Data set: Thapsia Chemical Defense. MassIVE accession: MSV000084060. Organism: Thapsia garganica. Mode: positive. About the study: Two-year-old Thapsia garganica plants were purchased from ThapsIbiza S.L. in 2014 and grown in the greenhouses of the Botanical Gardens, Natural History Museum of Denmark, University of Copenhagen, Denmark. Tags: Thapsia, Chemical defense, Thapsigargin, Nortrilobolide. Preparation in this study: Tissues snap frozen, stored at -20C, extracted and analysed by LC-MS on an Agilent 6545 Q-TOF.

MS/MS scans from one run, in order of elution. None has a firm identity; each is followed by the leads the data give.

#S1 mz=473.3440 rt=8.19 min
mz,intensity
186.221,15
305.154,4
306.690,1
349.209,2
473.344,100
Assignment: Ion formula probably C24H50NaO7+. A better scan would help confirm this.

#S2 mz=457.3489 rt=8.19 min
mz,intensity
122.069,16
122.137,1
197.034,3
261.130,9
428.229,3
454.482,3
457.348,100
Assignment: Ion formula probably C24H50NaO6+. A better scan would help confirm this.
Peak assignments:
  457.348 precursor
  261.130 C10H22NaO6+ (loss of C14H28)
Ranked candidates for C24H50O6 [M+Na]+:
  CCCCCCCCCCCCCCOCCOCCOCCOCCOCCO (0.25)
  none of these (0.75)

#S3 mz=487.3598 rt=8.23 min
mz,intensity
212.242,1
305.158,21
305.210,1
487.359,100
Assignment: Likely formula C25H52O7 ([M+Na]+, ion C25H52NaO7+). Likely class: Organooxygen compounds. A better scan would help confirm this.
Peak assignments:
  487.359 precursor
  305.158 C12H26NaO7+ (loss of C13H26)
Ranked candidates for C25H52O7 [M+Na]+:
  CCCCCCCCCCCCCOCCOCCOCCOCCOCCOCCO (0.14)
  CCCCCCCCCCCC(C)OCCOCCOCCOCCOCCOCCO (in silico) (0.04)
  none of these (0.82)

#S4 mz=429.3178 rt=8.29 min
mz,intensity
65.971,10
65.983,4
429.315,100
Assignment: Ion formula probably C22H46NaO6+. A better scan would help confirm this.

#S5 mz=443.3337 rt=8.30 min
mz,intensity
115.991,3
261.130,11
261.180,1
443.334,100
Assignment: Ion formula probably C23H48NaO6+. Likely class: Organooxygen compounds.
Peak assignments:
  443.334 precursor
  261.130 C10H22NaO6+ (loss of C13H26)
Ranked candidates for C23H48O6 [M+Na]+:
  2-[2-[2-[2-(2-tridecoxyethoxy)ethoxy]ethoxy]ethoxy]ethanol, CCCCCCCCCCCCCOCCOCCOCCOCCOCCO (0.28)
  CC(C)CCCCCCCCCCOCCOCCOCCOCCOCCO (0.05)
  CCCCCCCCCC(CCC)OCCOCCOCCOCCOCCO (0.03)
  none of these (0.64)

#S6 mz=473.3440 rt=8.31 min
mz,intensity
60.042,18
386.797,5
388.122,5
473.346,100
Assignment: Ion formula probably C24H50NaO7+. A better scan would help confirm this.

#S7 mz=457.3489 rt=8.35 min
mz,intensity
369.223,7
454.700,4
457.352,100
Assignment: Ion formula probably C24H50NaO6+. A better scan would help confirm this.

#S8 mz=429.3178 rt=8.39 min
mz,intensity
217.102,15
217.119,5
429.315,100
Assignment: Ion formula probably C22H46NaO6+. A better scan would help confirm this.

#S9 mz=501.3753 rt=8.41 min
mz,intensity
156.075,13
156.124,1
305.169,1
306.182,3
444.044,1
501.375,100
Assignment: Ion formula probably C26H54NaO7+. A better scan would help confirm this.
Ranked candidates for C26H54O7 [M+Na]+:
  3,6,9,12,15,18-Hexaoxadotriacontan-1-ol, CCCCCCCCCCCCCCOCCOCCOCCOCCOCCOCCO (0.33)
  none of these (0.67)

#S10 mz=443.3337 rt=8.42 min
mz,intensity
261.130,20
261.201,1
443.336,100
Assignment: Ion formula probably C23H48NaO6+. A better scan would help confirm this.
Peak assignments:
  443.336 precursor
  261.130 C10H22NaO6+ (loss of C13H26)
Ranked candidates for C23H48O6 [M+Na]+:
  2-[2-[2-[2-(2-tridecoxyethoxy)ethoxy]ethoxy]ethoxy]ethanol, CCCCCCCCCCCCCOCCOCCOCCOCCOCCO (0.19)
  CC(C)CCCCCCCCCCOCCOCCOCCOCCOCCO (0.03)
  CCCCCCCCCC(CCC)OCCOCCOCCOCCOCCO (0.03)
  none of these (0.75)

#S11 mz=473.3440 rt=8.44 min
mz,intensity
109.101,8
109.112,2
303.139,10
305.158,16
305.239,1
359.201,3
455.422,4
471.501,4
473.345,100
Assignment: Ion formula probably C24H50NaO7+.
Peak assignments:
  473.345 precursor
  359.201 C16H32NaO7+ (loss of C8H18)
  305.158 C12H26NaO7+ (loss of C12H24)
  303.139 C12H24NaO7+ (loss of C12H26)
  109.101 C8H13+
Ranked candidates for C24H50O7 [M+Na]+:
  Hexaethylene glycol monododecyl ether, CCCCCCCCCCCCOCCOCCOCCOCCOCCOCCO (0.27)
  CC(C)CC(C)CC(OCCOCCOCCOCCOCCOCCO)C(C)(C)C (0.03)
  none of these (0.70)

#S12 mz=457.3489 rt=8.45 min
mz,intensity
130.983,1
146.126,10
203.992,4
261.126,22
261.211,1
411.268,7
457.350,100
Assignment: Ion formula probably C24H50NaO6+. A better scan would help confirm this.

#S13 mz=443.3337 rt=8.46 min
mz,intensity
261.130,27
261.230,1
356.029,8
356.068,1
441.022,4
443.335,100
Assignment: Ion formula probably C23H48NaO6+. Likely class: Organooxygen compounds.
Peak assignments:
  443.335 precursor
  261.130 C10H22NaO6+ (loss of C13H26)
Ranked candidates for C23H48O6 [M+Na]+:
  2-[2-[2-[2-(2-tridecoxyethoxy)ethoxy]ethoxy]ethoxy]ethanol, CCCCCCCCCCCCCOCCOCCOCCOCCOCCO (0.19)
  none of these (0.81)

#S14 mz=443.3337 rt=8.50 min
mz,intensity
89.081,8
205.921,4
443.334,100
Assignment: Ion formula probably C23H48NaO6+. A better scan would help confirm this.

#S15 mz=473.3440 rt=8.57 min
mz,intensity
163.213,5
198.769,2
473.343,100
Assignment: Ion formula probably C24H50NaO7+. A better scan would help confirm this.

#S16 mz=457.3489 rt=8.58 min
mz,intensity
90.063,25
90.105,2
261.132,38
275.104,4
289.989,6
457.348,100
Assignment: Ion formula probably C24H50NaO6+. A better scan would help confirm this.
Peak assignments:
  457.348 precursor
  261.132 C10H22NaO6+ (loss of C14H28)
Ranked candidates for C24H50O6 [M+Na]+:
  CCCCCCCCCCCCCCOCCOCCOCCOCCOCCO (0.24)
  none of these (0.76)
